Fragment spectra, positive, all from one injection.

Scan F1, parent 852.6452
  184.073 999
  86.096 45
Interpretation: Tentative composition C49H91NO8P+. tR 1199 s. Collision energy 27.5.
Annotated peaks: 86.096 C5H12N+

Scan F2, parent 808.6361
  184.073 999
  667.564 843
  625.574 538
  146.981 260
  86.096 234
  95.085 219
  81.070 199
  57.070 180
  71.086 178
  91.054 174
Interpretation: Ion formula C45H89N2NaO6P+; adduct and structure open. The selected precursor is its M+1 isotope peak. The spectrum may be mixed. tR 1200 s. Collision energy 27.5.

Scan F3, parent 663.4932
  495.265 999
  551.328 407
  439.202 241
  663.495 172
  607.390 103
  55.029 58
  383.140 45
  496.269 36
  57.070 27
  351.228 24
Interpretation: Ion formula C41H68NaO5+; adduct and structure open. Another ion of the same compound would help confirm this. Some main peaks are unassigned, so the spectrum may be mixed. The spectrum may be mixed. tR 1200 s. Collision energy 27.5.

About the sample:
MS platform: Thermo Q Exactive Orbitrap
Sample: method: positive mode; run type: pooled QC; treatment: Control Diet; material: Heart; sample source: Heart; genotype: WT
Dataset: Effect of high fat diet on heart lipidome in CHCHD10 mutant mice
